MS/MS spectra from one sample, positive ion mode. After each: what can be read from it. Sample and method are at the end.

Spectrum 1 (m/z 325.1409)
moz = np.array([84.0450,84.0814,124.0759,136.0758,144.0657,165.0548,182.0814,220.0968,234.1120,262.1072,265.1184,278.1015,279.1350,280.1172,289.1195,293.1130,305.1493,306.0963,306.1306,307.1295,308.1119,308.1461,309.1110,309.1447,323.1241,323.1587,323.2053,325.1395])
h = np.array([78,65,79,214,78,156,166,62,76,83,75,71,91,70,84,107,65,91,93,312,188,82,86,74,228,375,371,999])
ann = ["C4H6NO+","C5H10N+","C7H10NO+","C8H10NO+","C6H10NO3+","C9H9O3+","C9H12NO3+","C12H14NO3+","C13H16NO3+","C14H16NO4+","C13H17N2O4+","C14H16NO5+","C14H19N2O4+","C14H18NO5+","C15H17N2O4+","C14H17N2O5+","","","","C15H19N2O5+","C15H18NO6+","","","","","","","C15H21N2O6+ (precursor)"]
-> Composition C15H21N2O6+; not identified further. Confidence 0.91. Retention time: 2.7 min.

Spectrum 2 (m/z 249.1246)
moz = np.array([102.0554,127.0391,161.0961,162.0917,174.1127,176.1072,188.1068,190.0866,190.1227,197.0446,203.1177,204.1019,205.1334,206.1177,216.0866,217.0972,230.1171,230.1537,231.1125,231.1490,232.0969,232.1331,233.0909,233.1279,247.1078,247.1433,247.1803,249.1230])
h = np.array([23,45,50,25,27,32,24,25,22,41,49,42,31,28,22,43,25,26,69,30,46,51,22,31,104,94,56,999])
ann = ["C4H8NO2+","C6H7O3+","C11H13O+","C10H12NO+","","C11H14NO+","C12H14NO+","C11H12NO2+","C12H16NO+","","C12H15N2O+","C12H14NO2+","C12H17N2O+","C12H16NO2+","","C12H13N2O2+","","","C13H15N2O2+","","C13H14NO3+","","","","","","","C13H17N2O3+ (precursor)"]
-> Likely formula C13H16N2O3 ([M+H]+, ion C13H17N2O3+). Confidence 0.84. Retention time: 2.8 min.

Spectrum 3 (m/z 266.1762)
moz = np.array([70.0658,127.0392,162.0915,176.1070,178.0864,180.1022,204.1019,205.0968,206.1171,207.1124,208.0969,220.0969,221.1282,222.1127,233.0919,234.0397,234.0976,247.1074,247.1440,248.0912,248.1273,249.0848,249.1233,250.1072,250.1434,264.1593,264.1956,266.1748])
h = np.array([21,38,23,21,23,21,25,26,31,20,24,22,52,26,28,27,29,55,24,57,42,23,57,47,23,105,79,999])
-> Ion formula probably C15H24NO3+. Retention time: 2.7 min.

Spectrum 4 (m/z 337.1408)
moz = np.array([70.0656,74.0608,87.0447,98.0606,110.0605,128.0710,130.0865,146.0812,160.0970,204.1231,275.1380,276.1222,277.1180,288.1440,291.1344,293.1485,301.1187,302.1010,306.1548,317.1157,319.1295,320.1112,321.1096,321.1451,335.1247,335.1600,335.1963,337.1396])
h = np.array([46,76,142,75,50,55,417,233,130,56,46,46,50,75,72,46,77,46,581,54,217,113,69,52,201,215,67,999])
ann = ["C4H8N+","C3H8NO+","C4H7O2+","C5H8NO+","C6H8NO+","C6H10NO2+","C6H12NO2+","C6H12NO3+","C7H14NO3+","","C15H19N2O3+","C15H18NO4+","C14H17N2O4+","","C15H19N2O4+","C15H21N2O4+","C16H17N2O4+","","","","C16H19N2O5+","","C15H17N2O6+","","","","","C16H21N2O6+ (precursor)"]
-> Composition C16H21N2O6+; not identified further. Confidence 0.91. Retention time: 2.7 min.

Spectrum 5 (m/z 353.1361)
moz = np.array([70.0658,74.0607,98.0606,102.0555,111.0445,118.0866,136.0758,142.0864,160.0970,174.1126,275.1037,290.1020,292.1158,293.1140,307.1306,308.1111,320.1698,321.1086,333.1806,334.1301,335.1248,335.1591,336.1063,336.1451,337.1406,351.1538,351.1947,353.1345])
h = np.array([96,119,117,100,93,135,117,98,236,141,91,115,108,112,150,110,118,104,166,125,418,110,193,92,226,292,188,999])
ann = ["C4H8N+","C3H8NO+","C5H8NO+","C4H8NO2+","C6H7O2+","C5H12NO2+","C8H10NO+","C7H12NO2+","C7H14NO3+","C8H16NO3+","C14H15N2O4+","C15H16NO5+","","C14H17N2O5+","C15H19N2O5+","","","C15H17N2O6+","","","C16H19N2O6+","","","","","","","C16H21N2O7+ (precursor)"]
-> Composition C16H21N2O7+; not identified further. This scan alone may not settle the call. Confidence 0.92. Retention time: 2.8 min.

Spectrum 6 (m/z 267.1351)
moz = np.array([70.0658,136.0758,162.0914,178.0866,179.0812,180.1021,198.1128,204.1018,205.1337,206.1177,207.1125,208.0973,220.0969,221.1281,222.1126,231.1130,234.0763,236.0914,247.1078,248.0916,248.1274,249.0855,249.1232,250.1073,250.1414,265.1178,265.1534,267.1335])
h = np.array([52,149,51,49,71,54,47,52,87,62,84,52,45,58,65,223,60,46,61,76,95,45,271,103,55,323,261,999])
ann = ["C4H8N+","C8H10NO+","C10H12NO+","C10H12NO2+","C9H11N2O2+","C10H14NO2+","C10H16NO3+","C12H14NO2+","C12H17N2O+","C12H16NO2+","C11H15N2O2+","C11H14NO3+","C12H14NO3+","C12H17N2O2+","C12H16NO3+","C13H15N2O2+","","C12H14NO4+","","","","","C13H17N2O3+","C13H16NO4+","","","","C13H19N2O4+ (precursor)"]
-> Likely formula C13H18N2O4 ([M+H]+, ion C13H19N2O4+). Confidence 0.84. Retention time: 2.8 min.

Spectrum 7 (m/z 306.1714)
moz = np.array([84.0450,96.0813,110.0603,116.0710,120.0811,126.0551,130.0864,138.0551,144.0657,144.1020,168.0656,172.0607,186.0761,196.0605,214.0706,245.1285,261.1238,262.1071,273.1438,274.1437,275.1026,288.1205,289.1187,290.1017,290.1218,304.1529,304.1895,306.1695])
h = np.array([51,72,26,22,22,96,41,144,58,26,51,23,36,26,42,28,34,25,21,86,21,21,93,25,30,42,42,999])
ann = ["C4H6NO+","C6H10N+","C6H8NO+","C5H10NO2+","C8H10N+","C6H8NO2+","C6H12NO2+","C7H8NO2+","C6H10NO3+","C7H14NO2+","C8H10NO3+","C7H10NO4+","C8H12NO4+","C9H10NO4+","","","","C14H16NO4+","","C16H20NO3+","","","","","","","","C17H24NO4+ (precursor)"]
-> Ion formula probably C17H24NO4+. Confidence 0.89. Retention time: 2.8 min.

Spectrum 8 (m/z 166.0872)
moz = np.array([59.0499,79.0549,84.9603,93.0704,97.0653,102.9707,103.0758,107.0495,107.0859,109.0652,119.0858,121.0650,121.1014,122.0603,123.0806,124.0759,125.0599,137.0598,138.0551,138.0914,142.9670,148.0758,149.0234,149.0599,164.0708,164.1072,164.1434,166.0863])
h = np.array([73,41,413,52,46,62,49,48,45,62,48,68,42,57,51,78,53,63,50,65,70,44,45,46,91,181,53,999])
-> Ion formula probably C9H12NO2+. Retention time: 2.8 min.

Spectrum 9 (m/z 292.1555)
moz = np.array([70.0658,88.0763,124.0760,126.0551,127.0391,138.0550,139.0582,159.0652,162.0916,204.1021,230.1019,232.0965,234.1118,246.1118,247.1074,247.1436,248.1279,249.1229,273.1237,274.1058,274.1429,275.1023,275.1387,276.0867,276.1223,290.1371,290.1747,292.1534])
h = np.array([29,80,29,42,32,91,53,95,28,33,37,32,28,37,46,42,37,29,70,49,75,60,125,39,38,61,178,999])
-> Low-mass fragments fit 88.0763 C4H10NO+, 70.0658 C4H8N+. Commonly read as 70.0658 (proline immonium), though other structures fit. Retention time: 2.8 min.

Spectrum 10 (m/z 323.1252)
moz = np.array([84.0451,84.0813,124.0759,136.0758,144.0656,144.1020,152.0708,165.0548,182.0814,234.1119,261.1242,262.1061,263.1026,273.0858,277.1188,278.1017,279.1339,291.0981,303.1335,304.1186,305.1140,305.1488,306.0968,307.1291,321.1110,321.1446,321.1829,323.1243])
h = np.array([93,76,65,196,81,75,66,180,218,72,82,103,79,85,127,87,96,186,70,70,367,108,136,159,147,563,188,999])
ann = ["C4H6NO+","C5H10N+","C7H10NO+","C8H10NO+","C6H10NO3+","C7H14NO2+","C8H10NO2+","C9H9O3+","C9H12NO3+","C13H16NO3+","C14H17N2O3+","","C13H15N2O4+","","C14H17N2O4+","C14H16NO5+","C14H19N2O4+","C14H15N2O5+","","","C15H17N2O5+","","C15H16NO6+","","","","","C15H19N2O6+ (precursor)"]
-> Ion formula probably C15H19N2O6+. Confidence 0.64. Retention time: 2.7 min.

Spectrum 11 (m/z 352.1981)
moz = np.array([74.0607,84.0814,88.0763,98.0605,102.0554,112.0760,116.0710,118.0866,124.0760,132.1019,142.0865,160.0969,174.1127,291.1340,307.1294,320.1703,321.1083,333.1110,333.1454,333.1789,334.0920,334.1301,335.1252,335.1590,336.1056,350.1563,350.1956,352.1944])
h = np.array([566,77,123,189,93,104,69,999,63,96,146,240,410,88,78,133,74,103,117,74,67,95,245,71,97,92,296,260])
ann = ["C3H8NO+","C5H10N+","C4H10NO+","C5H8NO+","C4H8NO2+","C6H10NO+","C5H10NO2+","C5H12NO2+","C7H10NO+","C6H14NO2+","C7H12NO2+","C7H14NO3+","C8H16NO3+","","","C14H26NO7+","","","","","","","","","","","","C15H30NO8+ (precursor)"]
-> Likely formula C15H29NO8 ([M+H]+, ion C15H30NO8+). This scan alone may not settle the call. Confidence 0.81. Retention time: 2.7 min.

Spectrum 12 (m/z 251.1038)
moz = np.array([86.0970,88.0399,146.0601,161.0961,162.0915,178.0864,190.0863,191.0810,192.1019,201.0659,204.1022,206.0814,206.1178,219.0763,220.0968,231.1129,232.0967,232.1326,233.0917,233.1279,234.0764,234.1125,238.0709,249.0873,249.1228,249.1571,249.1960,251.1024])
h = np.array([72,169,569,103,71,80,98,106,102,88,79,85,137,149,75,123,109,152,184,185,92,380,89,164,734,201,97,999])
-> Ion formula probably C12H15N2O4+. Retention time: 2.7 min.

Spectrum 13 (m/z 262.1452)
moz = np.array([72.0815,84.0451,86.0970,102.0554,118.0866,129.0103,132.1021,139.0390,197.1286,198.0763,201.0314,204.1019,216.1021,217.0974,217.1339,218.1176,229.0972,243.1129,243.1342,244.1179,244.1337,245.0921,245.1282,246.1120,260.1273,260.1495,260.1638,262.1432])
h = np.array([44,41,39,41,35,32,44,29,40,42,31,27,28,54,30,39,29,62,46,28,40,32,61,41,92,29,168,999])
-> Ion formula probably C15H20NO3+. This scan alone may not settle the call. Retention time: 2.8 min.

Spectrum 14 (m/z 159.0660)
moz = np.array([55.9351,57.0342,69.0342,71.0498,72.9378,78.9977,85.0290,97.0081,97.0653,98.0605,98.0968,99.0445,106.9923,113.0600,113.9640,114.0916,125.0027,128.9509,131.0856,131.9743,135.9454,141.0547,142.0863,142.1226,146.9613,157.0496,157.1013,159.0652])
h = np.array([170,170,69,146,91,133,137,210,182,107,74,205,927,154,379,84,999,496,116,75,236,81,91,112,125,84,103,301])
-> Ion formula probably C7H11O4+. This scan alone may not settle the call. Some main peaks are unassigned, so the spectrum may be mixed. Retention time: 2.7 min.

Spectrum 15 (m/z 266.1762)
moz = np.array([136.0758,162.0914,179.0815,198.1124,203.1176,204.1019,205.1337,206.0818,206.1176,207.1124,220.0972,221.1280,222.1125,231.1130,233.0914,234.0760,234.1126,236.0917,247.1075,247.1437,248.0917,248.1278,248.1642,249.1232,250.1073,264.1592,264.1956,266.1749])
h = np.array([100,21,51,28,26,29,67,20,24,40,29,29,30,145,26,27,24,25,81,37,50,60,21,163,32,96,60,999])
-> Ion formula probably C15H24NO3+. Retention time: 2.8 min.

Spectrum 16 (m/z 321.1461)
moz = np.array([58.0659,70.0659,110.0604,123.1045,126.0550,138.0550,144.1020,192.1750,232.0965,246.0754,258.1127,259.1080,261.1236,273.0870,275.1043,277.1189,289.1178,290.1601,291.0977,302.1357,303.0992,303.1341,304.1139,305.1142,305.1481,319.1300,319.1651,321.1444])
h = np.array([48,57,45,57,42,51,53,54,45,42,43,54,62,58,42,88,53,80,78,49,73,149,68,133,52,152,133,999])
ann = ["C3H8N+","C4H8N+","C6H8NO+","","C6H8NO2+","C7H8NO2+","C7H14NO2+","","C13H14NO3+","C13H12NO4+","C15H16NO3+","C14H15N2O3+","C14H17N2O3+","C14H13N2O4+","C14H15N2O4+","C14H17N2O4+","C15H17N2O4+","","C14H15N2O5+","","","C16H19N2O4+","","C15H17N2O5+","","","","C16H21N2O5+ (precursor)"]
-> Composition C16H21N2O5+; not identified further. This scan alone may not settle the call. Confidence 0.96. Retention time: 2.8 min.

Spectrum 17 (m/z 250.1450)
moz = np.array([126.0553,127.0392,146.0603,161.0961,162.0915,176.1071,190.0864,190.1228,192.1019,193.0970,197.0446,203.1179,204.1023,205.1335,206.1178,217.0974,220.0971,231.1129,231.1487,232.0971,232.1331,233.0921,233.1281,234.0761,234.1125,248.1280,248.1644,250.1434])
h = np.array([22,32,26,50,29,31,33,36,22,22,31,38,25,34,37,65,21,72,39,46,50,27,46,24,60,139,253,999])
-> Ion formula probably C14H20NO3+. Retention time: 2.8 min.

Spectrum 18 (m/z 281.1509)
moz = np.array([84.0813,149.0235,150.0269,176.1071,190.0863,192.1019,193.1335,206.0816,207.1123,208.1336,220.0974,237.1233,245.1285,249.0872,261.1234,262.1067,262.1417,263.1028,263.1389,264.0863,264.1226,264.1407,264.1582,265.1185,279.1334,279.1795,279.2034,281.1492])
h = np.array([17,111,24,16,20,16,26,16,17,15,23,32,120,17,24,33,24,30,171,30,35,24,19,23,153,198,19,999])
ann = ["C5H10N+","C8H5O3+","","C11H14NO+","C11H12NO2+","C11H14NO2+","C11H17N2O+","C11H12NO3+","C11H15N2O2+","C12H18NO2+","C12H14NO3+","C12H17N2O3+","C14H17N2O2+","","","","","","C14H19N2O3+","","C14H18NO4+","","","C13H17N2O4+","","","","C14H21N2O4+ (precursor)"]
-> Ion formula probably C14H21N2O4+. Confidence 0.75. Retention time: 2.7 min.

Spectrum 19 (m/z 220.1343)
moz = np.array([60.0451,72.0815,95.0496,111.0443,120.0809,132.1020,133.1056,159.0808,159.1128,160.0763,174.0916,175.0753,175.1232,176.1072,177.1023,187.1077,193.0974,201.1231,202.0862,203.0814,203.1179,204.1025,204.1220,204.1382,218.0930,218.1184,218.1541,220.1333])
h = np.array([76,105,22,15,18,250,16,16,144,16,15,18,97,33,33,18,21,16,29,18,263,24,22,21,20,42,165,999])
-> Composition C13H18NO2+; not identified further. This scan alone may not settle the call. Retention time: 2.8 min.

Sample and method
Listed for the study as a whole: Synechococcus, environmental samples
Instrument: Q Exactive HF-X
Preparation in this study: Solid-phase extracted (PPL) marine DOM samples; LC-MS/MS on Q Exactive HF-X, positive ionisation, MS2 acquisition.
Method: positive mode, MS2, Q Exactive HF-X
Title: DOM Interlab-LCMS 2021 - lab 18
MassIVE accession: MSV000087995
